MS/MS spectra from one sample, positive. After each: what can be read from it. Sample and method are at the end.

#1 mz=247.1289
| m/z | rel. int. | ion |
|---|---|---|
| 55.0512 | 4 |  |
| 56.0506 | 5 |  |
| 57.0562 | 9 |  |
| 68.0577 | 4 |  |
| 69.0688 | 5 |  |
| 70.0647 | 8 | C4H8N+ |
| 72.0804 | 50 | C4H10N+ |
| 84.0446 | 70 | C4H6NO+ |
| 86.0959 | 100 | C5H12N+ |
| 87.0531 | 5 |  |
| 92.0477 | 7 |  |
| 102.0557 | 13 | C4H8NO2+ |
| 116.0319 | 4 |  |
| 118.0866 | 47 | C5H12NO2+ |
| 129.0654 | 4 | C5H9N2O2+ |
| 133.0608 | 10 | C4H9N2O3+ |
| 138.0931 | 9 |  |
| 148.0178 | 5 |  |
| 150.0564 | 5 |  |
| 183.1116 | 32 |  |
| 201.1205 | 4 |  |
| 203.0520 | 6 |  |
| 229.1188 | 4 | C10H17N2O4+ |
Call: [M+H]+ of C10H18N2O5; a weak lead is H-glu-val-oh, CC(C)C(NC(=O)C(N)CCC(=O)O)C(=O)O or something close to it. Retention time: 115 s.
Structure candidates for C10H18N2O5 [M+H]+, most likely first: H-glu-val-oh, CC(C)C(NC(=O)C(N)CCC(=O)O)C(=O)O, p=0.42; gamma-glutamylvaline, CC(C)C(NC(=O)CCC(N)C(=O)O)C(=O)O, p=0.05; other, p=0.53

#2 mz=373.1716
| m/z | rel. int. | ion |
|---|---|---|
| 57.0561 | 5 |  |
| 70.0285 | 7 | C3H4NO+ |
| 70.0649 | 49 | C4H8N+ |
| 72.0794 | 5 |  |
| 74.0225 | 5 |  |
| 82.0526 | 5 |  |
| 83.0592 | 22 |  |
| 84.0444 | 100 | C4H6NO+ |
| 84.0800 | 11 | C5H10N+ |
| 86.0959 | 15 | C5H12N+ |
| 88.0392 | 6 | C3H6NO2+ |
| 101.0714 | 9 | C4H9N2O+ |
| 102.0560 | 10 | C4H8NO2+ |
| 110.0366 | 5 |  |
| 129.1036 | 7 |  |
| 130.0498 | 8 | C5H8NO3+ |
| 133.0628 | 8 |  |
| 134.0453 | 28 | C4H8NO4+ |
| 135.0486 | 7 |  |
| 147.1109 | 5 |  |
| 148.0594 | 26 |  |
| 150.0220 | 4 |  |
| 155.0827 | 6 | C7H11N2O2+ |
| 180.1141 | 14 | C9H14N3O+ |
| 181.0969 | 90 | C9H13N2O2+ |
| 182.1003 | 7 |  |
| 191.0824 | 5 | C10H11N2O2+ |
| 199.0701 | 7 |  |
| 208.1072 | 24 |  |
| 209.0928 | 23 | C10H13N2O3+ |
| 210.1000 | 6 |  |
| 226.1197 | 7 | C10H16N3O3+ |
| 227.0659 | 15 | C9H11N2O5+ |
| 245.0777 | 31 | C9H13N2O6+ |
| 245.1138 | 20 | C10H17N2O5+ |
| 355.1628 | 29 | C15H23N4O6+ |
Call: [M+H]+ of C15H24N4O7; a weak lead is Gln-Pro-Glu, NC(=O)CCC(N)C(=O)N1CCCC1C(=O)NC(CCC(=O)O)C(=O)O or something close to it. Retention time: 107 s.
Structure candidates for C15H24N4O7 [M+H]+, most likely first: Gln-Pro-Glu, NC(=O)CCC(N)C(=O)N1CCCC1C(=O)NC(CCC(=O)O)C(=O)O, p=0.37; other, p=0.63

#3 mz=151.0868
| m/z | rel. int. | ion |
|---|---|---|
| 53.0130 | 9 | C2HN2+ |
| 54.0334 | 5 | C3H4N+ |
| 61.0112 | 4 |  |
| 68.9810 | 2 |  |
| 80.0218 | 3 |  |
| 83.0596 | 5 | C4H7N2+ |
| 107.0760 | 4 |  |
| 109.0390 | 13 | C5H5N2O+ |
| 109.0783 | 2 |  |
| 123.0906 | 7 |  |
| 151.0872 | 100 | C8H11N2O+ precursor |
Call: Tentative composition C8H11N2O+. Retention time: 120 s.
Structure candidates for C8H10N2O [M+H]+, most likely first: 3-methyl-6,7-dihydro-5H-imidazo[1,2-a]pyridin-8-one, Cc1cnc2n1CCCC2=O, p=0.11; 1-(1-methylimidazol-4-yl)but-3-en-1-one, C=CCC(=O)c1cn(C)cn1, p=0.05; 7-methyl-7,8-dihydro-6H-pyrano[3,2-d]pyrimidine, CC1COc2cncnc2C1, p=0.04; other, p=0.80

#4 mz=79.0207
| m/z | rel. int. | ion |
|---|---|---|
| 46.9936 | 5 |  |
| 48.9736 | 5 | HOS+ |
| 51.0219 | 5 |  |
| 61.0105 | 36 | C2H5S+ |
| 62.0190 | 8 |  |
| 62.9895 | 15 | CH3OS+ |
| 63.9976 | 100 |  |
| 64.9959 | 10 |  |
| 77.0371 | 6 |  |
| 79.0202 | 33 |  |
Call: Likely Dimethyl sulfoxide, C[S+](C)[O-] (C2H6OS, [M+H]+). Retention time: 116 s.
Structure candidates for C2H6OS [M+H]+, most likely first: Dimethyl sulfoxide, C[S+](C)[O-], p=0.78; other, p=0.22

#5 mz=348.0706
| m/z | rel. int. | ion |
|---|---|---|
| 84.0443 | 5 | C4H6NO+ |
| 84.0787 | 5 |  |
| 86.0958 | 32 | C5H12N+ |
| 97.0287 | 12 | C5H5O2+ |
| 119.0353 | 14 | C5H3N4+ |
| 132.1024 | 27 |  |
| 136.0620 | 100 | C5H6N5+ |
| 137.0653 | 12 |  |
| 166.0527 | 5 |  |
Call: [M+H]+ of C10H14N5O7P; probably adenosine 5'-monophosphate, Nc1ncnc2c1ncn2C1OC(COP(=O)(O)O)C(O)C1O or a near isomer. Retention time: 96 s.
Structure candidates for C10H14N5O7P [M+H]+, most likely first: adenosine 5'-monophosphate, Nc1ncnc2c1ncn2C1OC(COP(=O)(O)O)C(O)C1O, p=0.26; 2'-Adenylic acid, Nc1ncnc2c1ncn2C1OC(CO)C(O)C1OP(=O)(O)O, p=0.10; 3'-AMP, Nc1ncnc2c1ncn2C1OC(CO)C(OP(=O)(O)O)C1O, p=0.04; Alpha-adenosine monophosphate, Nc1ncnc2ncn(C3OC(COP(=O)(O)O)C(O)C3O)c12, p=0.03; other, p=0.57

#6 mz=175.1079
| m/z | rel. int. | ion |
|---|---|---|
| 55.0538 | 13 | C4H7+ |
| 56.0491 | 6 | C3H6N+ |
| 70.0658 | 7 | C4H8N+ |
| 72.0800 | 100 | C4H10N+ |
| 73.0835 | 5 |  |
| 84.0794 | 7 |  |
| 86.9897 | 6 |  |
| 113.0710 | 12 | C5H9N2O+ |
| 118.0861 | 41 | C5H12NO2+ |
| 119.0919 | 4 |  |
| 129.1020 | 19 | C6H13N2O+ |
| 159.0766 | 4 | C6H11N2O3+ |
Call: [M+H]+ of C7H14N2O3; probably Gly-Val, CC(C)C(NC(=O)CN)C(=O)O or a near isomer. A better scan would help confirm this. Retention time: 115 s.
Structure candidates for C7H14N2O3 [M+H]+, most likely first: Gly-Val, CC(C)C(NC(=O)CN)C(=O)O, p=0.75; other, p=0.25

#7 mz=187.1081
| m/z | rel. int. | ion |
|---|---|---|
| 55.0543 | 8 | C4H7+ |
| 56.0494 | 10 | C3H6N+ |
| 56.9428 | 12 |  |
| 67.0540 | 10 | C5H7+ |
| 68.0500 | 17 | C4H6N+ |
| 70.0643 | 100 | C4H8N+ |
| 76.0385 | 8 | C2H6NO2+ |
| 77.0394 | 5 | C6H5+ |
| 78.0427 | 8 |  |
| 84.0447 | 31 | C4H6NO+ |
| 84.0805 | 36 | C5H10N+ |
| 86.0943 | 10 |  |
| 93.0009 | 7 |  |
| 104.0312 | 13 |  |
| 105.0467 | 9 |  |
| 114.0592 | 10 |  |
| 115.0532 | 7 |  |
| 115.9804 | 4 |  |
| 116.0706 | 84 | C5H10NO2+ |
| 117.0731 | 6 |  |
| 118.9426 | 9 |  |
| 119.0348 | 7 |  |
| 120.0451 | 9 | C7H6NO+ |
| 124.0776 | 4 |  |
| 125.0249 | 4 |  |
| 128.0717 | 18 | C6H10NO2+ |
| 128.0933 | 5 |  |
| 130.0429 | 8 |  |
| 130.0881 | 9 |  |
| 141.1063 | 7 |  |
| 147.1133 | 5 |  |
| 160.0609 | 4 |  |
| 161.0720 | 7 |  |
| 163.9407 | 10 |  |
| 169.0632 | 9 |  |
| 169.0744 | 8 |  |
Call: Ion C8H15N2O3+, likely [M+H]+ of C8H14N2O3; structure open. Retention time: 101 s.
Structure candidates for C8H14N2O3 [M+H]+, most likely first: Alanyl-proline, CC(N)C(=O)N1CCCC1C(=O)O, p=0.24; 1-[2-(methylamino)acetyl]pyrrolidine-2-carboxylic acid, CNCC(=O)N1CCCC1C(=O)O, p=0.04; other, p=0.72

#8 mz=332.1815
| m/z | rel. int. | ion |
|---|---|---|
| 70.0647 | 12 | C4H8N+ |
| 84.0444 | 10 | C4H6NO+ |
| 86.0961 | 83 | C5H12N+ |
| 87.0983 | 4 |  |
| 132.1022 | 100 | C6H14NO2+ |
| 201.0870 | 6 | C8H13N2O4+ |
Call: [M+H]+ of C14H25N3O6; a weak lead is Ala-Glu-Ile, CCC(C)C(NC(=O)C(CCC(=O)O)NC(=O)C(C)N)C(=O)O or something close to it. Retention time: 101 s.
Structure candidates for C14H25N3O6 [M+H]+, most likely first: Glu-Ala-Ile, CCC(C)C(NC(=O)C(C)NC(=O)C(N)CCC(=O)O)C(=O)O, p=0.06; Ala-Glu-Ile, CCC(C)C(NC(=O)C(CCC(=O)O)NC(=O)C(C)N)C(=O)O, p=0.05; other, p=0.89

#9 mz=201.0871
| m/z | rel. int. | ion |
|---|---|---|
| 56.0487 | 22 | C3H6N+ |
| 72.0803 | 5 | C4H10N+ |
| 84.0442 | 100 | C4H6NO+ |
| 85.0462 | 9 |  |
| 89.0706 | 5 | C3H9N2O+ |
| 90.0555 | 25 | C3H8NO2+ |
| 91.0597 | 4 |  |
| 99.0544 | 8 |  |
| 99.9667 | 5 |  |
| 111.0153 | 6 |  |
| 127.0878 | 5 | C6H11N2O+ |
| 129.1027 | 8 | C6H13N2O+ |
| 138.0901 | 5 |  |
| 154.0748 | 4 |  |
| 155.0820 | 6 | C7H11N2O2+ |
| 155.1156 | 6 |  |
| 165.0657 | 5 | C8H9N2O2+ |
| 183.0755 | 4 |  |
| 183.1116 | 8 |  |
Call: Ion C8H13N2O4+, likely [M+H]+ of C8H12N2O4; structure open. A better scan would help confirm this. Retention time: 100 s.
Structure candidates for C8H12N2O4 [M+H]+, most likely first: 3-[(2S,5S)-5-methyl-3,6-dioxopiperazin-2-yl]propanoic acid, CC1NC(=O)C(CCC(=O)O)NC1=O, p=0.10; other, p=0.90

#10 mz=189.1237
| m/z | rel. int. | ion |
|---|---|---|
| 55.0127 | 7 |  |
| 55.0542 | 30 | C4H7+ |
| 56.0494 | 8 | C3H6N+ |
| 69.0695 | 13 | C5H9+ |
| 72.0801 | 100 | C4H10N+ |
| 73.0835 | 7 |  |
| 77.0382 | 7 | C6H5+ |
| 79.0532 | 6 |  |
| 82.0631 | 6 |  |
| 84.0427 | 20 |  |
| 84.0793 | 20 |  |
| 86.0964 | 80 | C5H12N+ |
| 87.0992 | 16 |  |
| 90.0368 | 6 |  |
| 91.0536 | 20 | C7H7+ |
| 102.0555 | 12 | C4H8NO2+ |
| 109.0881 | 7 |  |
| 110.0227 | 7 |  |
| 116.0191 | 8 |  |
| 116.0708 | 6 | C5H10NO2+ |
| 118.0667 | 26 |  |
| 118.0874 | 51 | C5H12NO2+ |
| 119.0839 | 6 |  |
| 124.1128 | 7 |  |
| 129.0551 | 6 | C6H9O3+ |
| 130.0506 | 37 | C5H8NO3+ |
| 130.0671 | 9 |  |
| 130.0893 | 6 |  |
| 141.0562 | 6 |  |
| 142.1223 | 6 |  |
| 142.9942 | 7 |  |
| 143.0694 | 6 |  |
| 148.0594 | 6 |  |
| 169.0762 | 14 |  |
| 171.0697 | 8 |  |
| 171.0917 | 65 |  |
Call: Ion C8H17N2O3+, likely [M+H]+ of C8H16N2O3; structure open. A better scan would help confirm this. Retention time: 114 s.
Structure candidates for C8H16N2O3 [M+H]+, most likely first: Ala-Val, CC(N)C(=O)NC(C(=O)O)C(C)C, p=0.13; 2-(3-aminopropanoylamino)-3-methylbutanoic acid, CC(C)C(NC(=O)CCN)C(=O)O, p=0.05; other, p=0.82

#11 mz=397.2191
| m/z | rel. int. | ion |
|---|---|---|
| 56.0496 | 7 | C3H6N+ |
| 83.0592 | 12 |  |
| 84.0456 | 4 |  |
| 86.0955 | 11 |  |
| 93.0449 | 8 | C5H5N2+ |
| 95.0600 | 12 | C5H7N2+ |
| 110.0717 | 100 | C5H8N3+ |
| 138.0656 | 13 | C6H8N3O+ |
| 147.0779 | 7 |  |
| 178.1346 | 13 | C10H16N3+ |
| 223.1553 | 64 |  |
| 224.1571 | 4 |  |
| 251.1492 | 14 |  |
| 252.1499 | 5 |  |
| 267.0578 | 9 |  |
| 397.2187 | 6 | C17H29N6O5+ precursor |
Call: [M+H]+ of C17H28N6O5; a weak lead is CCC(C)C(NC(=O)C(N)Cc1cnc[nH]1)C(=O)NC(CCC(N)=O)C(=O)O or something close to it. Class: Polypeptides. Retention time: 106 s.
Structure candidates for C17H28N6O5 [M+H]+, most likely first: CCC(C)C(NC(=O)C(N)Cc1cnc[nH]1)C(=O)NC(CCC(N)=O)C(=O)O, p=0.18; CC(C)CC(NC(=O)C(N)Cc1cnc[nH]1)C(=O)NC(CCC(N)=O)C(=O)O, p=0.10; other, p=0.72

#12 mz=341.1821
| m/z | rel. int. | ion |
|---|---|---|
| 69.0686 | 5 |  |
| 70.0647 | 100 | C4H8N+ |
| 71.0678 | 4 |  |
| 84.0440 | 5 | C4H6NO+ |
| 86.0959 | 7 | C5H12N+ |
| 98.0597 | 8 | C5H8NO+ |
| 125.0721 | 5 | C6H9N2O+ |
| 126.0550 | 7 | C6H8NO2+ |
| 130.0505 | 12 | C5H8NO3+ |
| 132.1033 | 12 |  |
| 147.0771 | 33 | C5H11N2O3+ |
| 195.1127 | 6 | C10H15N2O2+ |
| 215.1387 | 6 | C10H19N2O3+ |
| 227.0994 | 5 |  |
| 244.1293 | 52 | C10H18N3O4+ |
Call: [M+H]+ of C15H24N4O5; probably Pro-Pro-Gln, NC(=O)CCC(NC(=O)C1CCCN1C(=O)C1CCCN1)C(=O)O or a near isomer. Retention time: 115 s.
Structure candidates for C15H24N4O5 [M+H]+, most likely first: Pro-Pro-Gln, NC(=O)CCC(NC(=O)C1CCCN1C(=O)C1CCCN1)C(=O)O, p=0.72; other, p=0.28

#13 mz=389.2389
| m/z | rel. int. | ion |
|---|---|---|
| 84.0435 | 7 |  |
| 84.0804 | 100 | C5H10N+ |
| 85.0832 | 5 |  |
| 86.0959 | 22 | C5H12N+ |
| 101.1084 | 8 | C5H13N2+ |
| 102.0906 | 4 | C5H12NO+ |
| 129.1027 | 55 | C6H13N2O+ |
| 132.1027 | 11 | C6H14NO2+ |
| 197.1646 | 6 | C11H21N2O+ |
| 214.1928 | 7 |  |
| 241.0818 | 4 |  |
| 242.1862 | 6 | C12H24N3O2+ |
| 389.2397 | 4 | C17H33N4O6+ precursor |
Call: [M+H]+ of C17H32N4O6; a weak lead is Lys-Ile-Glu, CCC(C)C(NC(=O)C(N)CCCCN)C(=O)NC(CCC(=O)O)C(=O)O or something close to it. Retention time: 116 s.
Structure candidates for C17H32N4O6 [M+H]+, most likely first: Lys-Ile-Glu, CCC(C)C(NC(=O)C(N)CCCCN)C(=O)NC(CCC(=O)O)C(=O)O, p=0.29; Lys-Leu-Glu, CC(C)CC(NC(=O)C(N)CCCCN)C(=O)NC(CCC(=O)O)C(=O)O, p=0.09; other, p=0.62

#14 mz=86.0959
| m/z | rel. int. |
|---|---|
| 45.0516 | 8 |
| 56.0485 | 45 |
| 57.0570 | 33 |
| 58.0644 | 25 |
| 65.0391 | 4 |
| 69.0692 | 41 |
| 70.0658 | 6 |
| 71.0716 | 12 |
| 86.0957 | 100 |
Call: Neutral losses: NH3 to 69.0692, C2H4 to 58.0644. Fragments with one fitting formula: 70.0658 C4H8N+. No formula scored well. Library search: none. Retention time: 98 s.

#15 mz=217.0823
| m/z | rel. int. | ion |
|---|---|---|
| 56.0495 | 14 | C3H6N+ |
| 56.0578 | 14 |  |
| 56.9625 | 12 |  |
| 60.0443 | 15 | C2H6NO+ |
| 70.0282 | 19 | C3H4NO+ |
| 70.0654 | 33 | C4H8N+ |
| 84.0441 | 100 | C4H6NO+ |
| 84.0811 | 15 | C5H10N+ |
| 85.0471 | 12 |  |
| 93.0449 | 12 | C5H5N2+ |
| 101.0181 | 7 |  |
| 102.0918 | 12 | C5H12NO+ |
| 105.0442 | 12 | C6H5N2+ |
| 106.0498 | 55 | C3H8NO3+ |
| 114.0552 | 9 | C5H8NO2+ |
| 116.0354 | 17 |  |
| 123.0444 | 17 | C7H7O2+ |
| 124.0446 | 19 |  |
| 124.0746 | 9 |  |
| 126.0548 | 11 | C6H8NO2+ |
| 126.0904 | 11 |  |
| 128.0709 | 16 | C6H10NO2+ |
| 129.1032 | 17 | C6H13N2O+ |
| 130.0505 | 21 | C5H8NO3+ |
| 136.0390 | 13 | C7H6NO2+ |
| 138.9460 | 14 |  |
| 139.0510 | 11 | C6H7N2O2+ |
| 140.0730 | 12 |  |
| 147.0541 | 11 |  |
| 161.0696 | 10 |  |
| 170.0955 | 8 |  |
| 171.0779 | 9 |  |
| 172.0943 | 10 |  |
| 175.1191 | 9 |  |
| 182.0278 | 7 |  |
| 183.0762 | 10 |  |
Call: Tentative composition C8H13N2O5+. Retention time: 96 s.
Structure candidates for C8H12N2O5 [M+H]+, most likely first: O=C1CCC(C(=O)NC(CO)C(=O)O)N1, p=0.15; other, p=0.85

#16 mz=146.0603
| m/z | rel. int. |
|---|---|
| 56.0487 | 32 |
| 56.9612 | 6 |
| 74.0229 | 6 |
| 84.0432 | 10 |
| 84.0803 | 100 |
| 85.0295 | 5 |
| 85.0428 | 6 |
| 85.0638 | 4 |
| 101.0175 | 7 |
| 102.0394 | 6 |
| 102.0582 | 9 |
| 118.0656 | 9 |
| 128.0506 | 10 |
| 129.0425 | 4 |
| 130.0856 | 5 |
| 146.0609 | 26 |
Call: Tentative composition C9H8NO+. May be an in-source fragment. Some main peaks are unassigned, so the spectrum may be mixed. Retention time: 101 s.

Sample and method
Organism or sample type: Pseudomonas aeruginosa
Instrument: timsTOF Pro
Study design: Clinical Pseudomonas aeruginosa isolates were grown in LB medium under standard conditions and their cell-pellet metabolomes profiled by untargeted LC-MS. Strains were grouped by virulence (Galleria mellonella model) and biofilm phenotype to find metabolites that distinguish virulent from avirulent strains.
Preparation in this study: Cell pellets extracted in methanol with internal standards, dried, resuspended in 50% acetonitrile with 0.1% formic acid; reversed-phase C18 UHPLC on a Bruker timsTOF Pro, ESI positive.
Time: grown to OD600 about 2
Medium: LB medium
Strain: isolate Psae1837
Material: bacterial cell pellet
Method: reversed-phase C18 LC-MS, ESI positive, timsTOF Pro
Extract: methanol
Project: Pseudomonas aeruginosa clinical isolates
Tags: Pseudomonas aeruginosa
MassIVE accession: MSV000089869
